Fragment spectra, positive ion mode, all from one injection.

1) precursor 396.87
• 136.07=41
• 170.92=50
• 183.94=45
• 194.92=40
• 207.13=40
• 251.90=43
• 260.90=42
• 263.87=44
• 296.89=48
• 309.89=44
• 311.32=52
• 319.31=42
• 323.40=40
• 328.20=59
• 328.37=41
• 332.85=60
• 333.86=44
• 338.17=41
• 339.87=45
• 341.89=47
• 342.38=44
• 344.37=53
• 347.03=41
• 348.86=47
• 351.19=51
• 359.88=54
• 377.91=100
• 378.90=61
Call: Reads as inorganic or metal-containing ion. Retention 150 s.

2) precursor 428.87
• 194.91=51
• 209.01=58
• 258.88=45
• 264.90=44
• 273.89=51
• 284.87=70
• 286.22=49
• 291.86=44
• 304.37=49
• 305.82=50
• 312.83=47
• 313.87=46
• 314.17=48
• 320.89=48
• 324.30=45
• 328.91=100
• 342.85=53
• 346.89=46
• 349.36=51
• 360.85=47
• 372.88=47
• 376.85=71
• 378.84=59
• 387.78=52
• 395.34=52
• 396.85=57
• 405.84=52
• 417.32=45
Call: Reads as inorganic or metal-containing ion. Retention 151 s.

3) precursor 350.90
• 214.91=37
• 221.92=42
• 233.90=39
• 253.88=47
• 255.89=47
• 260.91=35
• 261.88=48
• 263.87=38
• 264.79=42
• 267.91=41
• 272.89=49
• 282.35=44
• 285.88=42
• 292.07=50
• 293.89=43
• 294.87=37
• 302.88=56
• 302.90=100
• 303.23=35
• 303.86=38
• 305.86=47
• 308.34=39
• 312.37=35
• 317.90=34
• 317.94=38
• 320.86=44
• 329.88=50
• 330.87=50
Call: Reads as inorganic or metal-containing ion. Retention 159 s.

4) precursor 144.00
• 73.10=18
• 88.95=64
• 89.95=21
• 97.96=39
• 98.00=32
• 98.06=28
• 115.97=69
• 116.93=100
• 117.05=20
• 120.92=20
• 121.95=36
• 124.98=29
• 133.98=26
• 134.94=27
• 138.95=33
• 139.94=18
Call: Reads as inorganic or metal-containing ion. Retention 161 s.

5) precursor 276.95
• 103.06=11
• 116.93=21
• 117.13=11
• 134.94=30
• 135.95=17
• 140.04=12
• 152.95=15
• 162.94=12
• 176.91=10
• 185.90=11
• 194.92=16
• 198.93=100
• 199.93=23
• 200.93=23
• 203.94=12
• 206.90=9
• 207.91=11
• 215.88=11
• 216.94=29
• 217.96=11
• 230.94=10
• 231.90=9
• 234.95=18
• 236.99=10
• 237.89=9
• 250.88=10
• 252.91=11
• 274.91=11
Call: Reads as inorganic or metal-containing ion. Retention 162 s.

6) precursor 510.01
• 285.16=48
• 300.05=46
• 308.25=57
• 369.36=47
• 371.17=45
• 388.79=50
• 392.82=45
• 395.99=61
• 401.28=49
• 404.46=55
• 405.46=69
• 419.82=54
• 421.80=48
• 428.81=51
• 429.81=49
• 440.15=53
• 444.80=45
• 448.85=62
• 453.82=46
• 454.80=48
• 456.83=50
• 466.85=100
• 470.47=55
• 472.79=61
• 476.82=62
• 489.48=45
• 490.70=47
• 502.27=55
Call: Reads as inorganic or metal-containing ion. Retention 163 s.

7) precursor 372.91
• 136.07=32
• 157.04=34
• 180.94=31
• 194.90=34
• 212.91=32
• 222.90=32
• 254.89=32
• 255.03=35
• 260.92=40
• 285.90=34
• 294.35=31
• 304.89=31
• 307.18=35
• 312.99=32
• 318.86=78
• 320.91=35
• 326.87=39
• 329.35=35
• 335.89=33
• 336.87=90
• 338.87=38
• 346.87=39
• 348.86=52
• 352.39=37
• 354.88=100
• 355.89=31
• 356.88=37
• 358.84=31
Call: Reads as inorganic or metal-containing ion. Retention 165 s.

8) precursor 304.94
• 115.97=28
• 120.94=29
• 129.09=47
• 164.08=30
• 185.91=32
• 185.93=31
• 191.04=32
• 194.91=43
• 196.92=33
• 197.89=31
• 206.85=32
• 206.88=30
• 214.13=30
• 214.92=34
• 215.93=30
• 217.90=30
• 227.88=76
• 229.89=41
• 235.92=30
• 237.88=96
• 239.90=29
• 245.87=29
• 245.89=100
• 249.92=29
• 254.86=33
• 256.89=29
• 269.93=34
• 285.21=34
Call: Reads as inorganic or metal-containing ion. Retention 165 s.

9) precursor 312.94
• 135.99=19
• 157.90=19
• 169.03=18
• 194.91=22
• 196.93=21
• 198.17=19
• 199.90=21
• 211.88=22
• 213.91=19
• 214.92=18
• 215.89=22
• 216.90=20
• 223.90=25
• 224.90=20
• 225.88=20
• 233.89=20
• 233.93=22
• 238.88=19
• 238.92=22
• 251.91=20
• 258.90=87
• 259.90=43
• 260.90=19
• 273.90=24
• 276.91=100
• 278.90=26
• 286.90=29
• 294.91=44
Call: Reads as inorganic or metal-containing ion. Retention 168 s.

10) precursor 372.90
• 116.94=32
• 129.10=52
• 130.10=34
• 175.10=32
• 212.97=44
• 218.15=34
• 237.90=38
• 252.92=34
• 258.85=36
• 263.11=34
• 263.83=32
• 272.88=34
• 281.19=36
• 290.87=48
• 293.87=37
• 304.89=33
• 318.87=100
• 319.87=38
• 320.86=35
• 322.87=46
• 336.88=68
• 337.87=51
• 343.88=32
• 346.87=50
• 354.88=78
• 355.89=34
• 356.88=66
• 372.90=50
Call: Reads as inorganic or metal-containing ion. Retention 170 s.

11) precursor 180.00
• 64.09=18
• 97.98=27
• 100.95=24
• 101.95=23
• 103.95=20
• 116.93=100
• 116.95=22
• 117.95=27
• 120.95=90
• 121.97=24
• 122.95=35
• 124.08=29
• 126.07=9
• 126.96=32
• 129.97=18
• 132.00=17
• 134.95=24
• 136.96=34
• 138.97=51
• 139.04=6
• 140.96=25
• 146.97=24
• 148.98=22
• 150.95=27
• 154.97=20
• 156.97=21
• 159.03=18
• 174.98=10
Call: Reads as inorganic or metal-containing ion. Retention 173 s.

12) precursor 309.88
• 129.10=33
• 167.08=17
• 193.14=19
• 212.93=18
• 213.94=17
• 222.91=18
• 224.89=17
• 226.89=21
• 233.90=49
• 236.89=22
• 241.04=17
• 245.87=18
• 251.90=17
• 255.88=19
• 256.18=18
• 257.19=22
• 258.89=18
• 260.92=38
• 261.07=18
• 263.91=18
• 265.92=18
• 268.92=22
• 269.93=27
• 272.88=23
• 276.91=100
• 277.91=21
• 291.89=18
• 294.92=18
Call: Reads as inorganic or metal-containing ion. Retention 180 s.

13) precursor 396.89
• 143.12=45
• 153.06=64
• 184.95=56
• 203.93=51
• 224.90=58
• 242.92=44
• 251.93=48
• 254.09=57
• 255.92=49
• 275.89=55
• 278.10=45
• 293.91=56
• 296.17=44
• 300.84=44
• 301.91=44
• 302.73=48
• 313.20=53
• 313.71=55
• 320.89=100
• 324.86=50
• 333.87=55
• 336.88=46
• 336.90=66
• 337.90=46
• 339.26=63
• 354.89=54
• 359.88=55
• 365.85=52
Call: Reads as inorganic or metal-containing ion. Retention 185 s.

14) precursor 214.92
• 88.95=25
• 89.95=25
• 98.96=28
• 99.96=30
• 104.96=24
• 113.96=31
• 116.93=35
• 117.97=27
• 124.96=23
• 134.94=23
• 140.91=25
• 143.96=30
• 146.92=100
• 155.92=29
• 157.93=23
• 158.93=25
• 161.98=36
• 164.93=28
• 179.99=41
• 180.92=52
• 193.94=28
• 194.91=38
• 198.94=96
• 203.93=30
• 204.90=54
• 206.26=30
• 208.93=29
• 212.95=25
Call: Reads as inorganic or metal-containing ion. Retention 186 s.

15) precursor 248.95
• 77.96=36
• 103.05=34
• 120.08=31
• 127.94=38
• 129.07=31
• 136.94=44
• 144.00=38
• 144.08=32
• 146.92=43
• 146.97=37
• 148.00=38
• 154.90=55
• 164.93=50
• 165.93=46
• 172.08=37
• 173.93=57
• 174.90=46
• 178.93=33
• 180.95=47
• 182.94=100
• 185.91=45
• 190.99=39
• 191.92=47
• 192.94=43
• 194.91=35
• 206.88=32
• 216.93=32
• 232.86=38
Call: Reads as inorganic or metal-containing ion. Retention 191 s.

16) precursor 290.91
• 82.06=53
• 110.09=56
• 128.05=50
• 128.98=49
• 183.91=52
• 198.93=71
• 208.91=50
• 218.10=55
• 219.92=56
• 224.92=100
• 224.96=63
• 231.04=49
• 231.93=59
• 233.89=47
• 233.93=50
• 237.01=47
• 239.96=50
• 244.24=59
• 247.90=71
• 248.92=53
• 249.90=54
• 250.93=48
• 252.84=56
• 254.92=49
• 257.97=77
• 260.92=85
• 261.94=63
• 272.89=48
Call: Reads as inorganic or metal-containing ion. Retention 192 s.

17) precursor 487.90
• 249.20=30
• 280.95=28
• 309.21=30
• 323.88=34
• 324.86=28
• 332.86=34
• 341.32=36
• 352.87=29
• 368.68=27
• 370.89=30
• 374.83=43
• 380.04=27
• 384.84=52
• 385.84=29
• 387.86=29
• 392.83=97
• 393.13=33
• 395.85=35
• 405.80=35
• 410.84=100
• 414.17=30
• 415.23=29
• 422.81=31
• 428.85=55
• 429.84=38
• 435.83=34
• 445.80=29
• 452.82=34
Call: Reads as inorganic or metal-containing ion. Retention 192 s.

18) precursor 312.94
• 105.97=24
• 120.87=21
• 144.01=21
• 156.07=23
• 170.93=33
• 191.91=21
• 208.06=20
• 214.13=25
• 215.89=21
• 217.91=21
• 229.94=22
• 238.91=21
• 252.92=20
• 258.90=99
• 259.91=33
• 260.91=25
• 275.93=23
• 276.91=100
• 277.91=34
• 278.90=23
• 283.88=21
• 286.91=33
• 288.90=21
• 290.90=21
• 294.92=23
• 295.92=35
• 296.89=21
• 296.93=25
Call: Reads as inorganic or metal-containing ion. Retention 197 s.

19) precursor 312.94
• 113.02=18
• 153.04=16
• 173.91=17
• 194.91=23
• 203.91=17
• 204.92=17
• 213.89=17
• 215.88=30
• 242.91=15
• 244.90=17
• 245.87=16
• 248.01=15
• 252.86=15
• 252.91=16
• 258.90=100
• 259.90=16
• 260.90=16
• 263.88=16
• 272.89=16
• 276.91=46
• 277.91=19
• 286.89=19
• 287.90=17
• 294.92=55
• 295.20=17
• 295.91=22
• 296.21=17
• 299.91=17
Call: Reads as inorganic or metal-containing ion. Retention 199 s.

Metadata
Organisms in the study include: Acropora yongei, Pocillopora damicornis, Bryopsis, Halimeda
Acquired on: maXis
Sample: method: maXis instrument
Title: coral-algae laboratory interaction experiments
Tags: coral, algae
Accession: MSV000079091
